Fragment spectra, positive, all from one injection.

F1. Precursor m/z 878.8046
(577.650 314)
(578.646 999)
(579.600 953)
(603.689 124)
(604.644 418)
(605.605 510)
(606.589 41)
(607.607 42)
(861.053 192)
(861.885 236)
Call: Tentative composition C55H106NO6+. What was isolated is the M+2 isotope of that ion. RT 28.4 min.

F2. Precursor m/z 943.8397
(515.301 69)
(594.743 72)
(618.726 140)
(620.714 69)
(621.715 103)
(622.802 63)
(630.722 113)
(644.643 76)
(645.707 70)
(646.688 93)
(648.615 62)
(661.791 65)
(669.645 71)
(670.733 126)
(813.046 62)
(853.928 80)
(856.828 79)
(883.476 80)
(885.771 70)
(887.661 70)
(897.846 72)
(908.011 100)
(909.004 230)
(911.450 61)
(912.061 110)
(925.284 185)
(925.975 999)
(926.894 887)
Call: Tentative composition C59H111N2O6+. Another ion of the same compound would help confirm this. RT 28.4 min.

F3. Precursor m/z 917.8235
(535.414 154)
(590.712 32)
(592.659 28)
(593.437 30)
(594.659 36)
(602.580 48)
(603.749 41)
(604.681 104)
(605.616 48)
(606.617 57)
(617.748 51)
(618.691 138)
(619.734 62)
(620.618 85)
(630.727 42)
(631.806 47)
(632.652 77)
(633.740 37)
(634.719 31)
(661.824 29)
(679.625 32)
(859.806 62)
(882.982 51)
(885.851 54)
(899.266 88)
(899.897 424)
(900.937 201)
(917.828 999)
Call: Tentative composition C57H109N2O6+. Another ion of the same compound would help confirm this. RT 28.4 min.

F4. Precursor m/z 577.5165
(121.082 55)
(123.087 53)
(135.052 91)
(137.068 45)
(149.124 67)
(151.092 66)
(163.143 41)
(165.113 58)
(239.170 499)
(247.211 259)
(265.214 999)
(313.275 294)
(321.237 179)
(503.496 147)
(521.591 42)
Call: Ion formula C37H69O4+; adduct and structure open. This scan alone may not settle the call. RT 28.4 min.

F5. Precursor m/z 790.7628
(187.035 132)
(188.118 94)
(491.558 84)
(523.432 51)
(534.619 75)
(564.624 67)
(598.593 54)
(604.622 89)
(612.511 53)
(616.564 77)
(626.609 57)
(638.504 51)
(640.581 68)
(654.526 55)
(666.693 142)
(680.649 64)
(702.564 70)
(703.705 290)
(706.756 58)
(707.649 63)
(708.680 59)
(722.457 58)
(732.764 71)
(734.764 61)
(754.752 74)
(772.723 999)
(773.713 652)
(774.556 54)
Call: Tentative composition C51H100NO4+. This scan alone may not settle the call. RT 28.5 min.

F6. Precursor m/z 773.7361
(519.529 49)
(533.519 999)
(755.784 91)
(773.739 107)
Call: Tentative composition C51H97O4+. Another ion of the same compound would help confirm this. Much of the strong signal is not assigned to this ion. RT 28.5 min.

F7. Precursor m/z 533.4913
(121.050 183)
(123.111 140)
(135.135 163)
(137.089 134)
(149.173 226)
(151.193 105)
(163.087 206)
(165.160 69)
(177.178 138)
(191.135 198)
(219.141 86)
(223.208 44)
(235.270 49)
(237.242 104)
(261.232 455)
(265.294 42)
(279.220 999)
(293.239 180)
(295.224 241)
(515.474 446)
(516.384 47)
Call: Tentative composition C35H65O3+. This scan alone may not settle the call. Much of the strong signal is not assigned to this ion. RT 28.5 min.

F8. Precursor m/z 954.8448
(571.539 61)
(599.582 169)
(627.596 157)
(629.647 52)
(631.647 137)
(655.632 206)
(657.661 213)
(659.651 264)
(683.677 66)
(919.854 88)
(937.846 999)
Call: Tentative composition C61H112NO6+. Likely class: Glycerolipids. Estimated probability 0.80. RT 28.6 min.
Peak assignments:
  937.846 C61H111NO5+•

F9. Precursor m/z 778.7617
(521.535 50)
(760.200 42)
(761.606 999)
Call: Tentative composition C50H100NO4+. This scan alone may not settle the call. Much of the strong signal is not assigned to this ion. RT 28.7 min.

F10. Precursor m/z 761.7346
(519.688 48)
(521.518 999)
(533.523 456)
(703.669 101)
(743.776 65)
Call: Tentative composition C50H97O4+. This scan alone may not settle the call. Much of the strong signal is not assigned to this ion. RT 28.7 min.

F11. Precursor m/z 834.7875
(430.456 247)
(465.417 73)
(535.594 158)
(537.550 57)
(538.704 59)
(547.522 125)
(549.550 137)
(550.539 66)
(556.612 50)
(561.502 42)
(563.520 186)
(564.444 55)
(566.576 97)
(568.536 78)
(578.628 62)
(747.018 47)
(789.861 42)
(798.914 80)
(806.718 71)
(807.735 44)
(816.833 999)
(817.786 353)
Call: Tentative composition C53H104NO5+. This scan alone may not settle the call. RT 28.7 min.

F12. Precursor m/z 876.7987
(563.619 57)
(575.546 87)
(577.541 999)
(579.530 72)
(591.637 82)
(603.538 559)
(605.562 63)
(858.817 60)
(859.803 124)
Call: Ion formula C55H106NO6+; adduct and structure open. Likely class: Glycerolipids. This scan alone may not settle the call. Estimated probability 0.98. RT 28.7 min.

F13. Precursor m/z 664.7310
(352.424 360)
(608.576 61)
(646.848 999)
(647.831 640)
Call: Likely inorganic or metal-containing ion. Estimated probability 0.80. RT 28.8 min.

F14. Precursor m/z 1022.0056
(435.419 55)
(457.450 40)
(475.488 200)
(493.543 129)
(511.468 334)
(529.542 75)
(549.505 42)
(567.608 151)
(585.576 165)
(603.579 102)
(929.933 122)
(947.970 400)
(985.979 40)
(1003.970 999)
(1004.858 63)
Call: Tentative composition C66H133O6+. This scan alone may not settle the call. RT 28.9 min.

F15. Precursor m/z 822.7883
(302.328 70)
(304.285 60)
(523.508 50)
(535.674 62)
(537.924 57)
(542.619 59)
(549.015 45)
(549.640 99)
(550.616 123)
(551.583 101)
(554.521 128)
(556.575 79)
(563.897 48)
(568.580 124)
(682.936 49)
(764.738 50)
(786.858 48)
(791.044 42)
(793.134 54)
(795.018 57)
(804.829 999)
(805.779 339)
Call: Tentative composition C52H104NO5+. RT 28.9 min.

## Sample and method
Source given for the study: soil microbial community
Instrument: LTQ Orbitrap Velos Pro
Method: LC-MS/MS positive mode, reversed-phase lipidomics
Time: 90 min after wet-up
Material: arid grassland soil
Treatment: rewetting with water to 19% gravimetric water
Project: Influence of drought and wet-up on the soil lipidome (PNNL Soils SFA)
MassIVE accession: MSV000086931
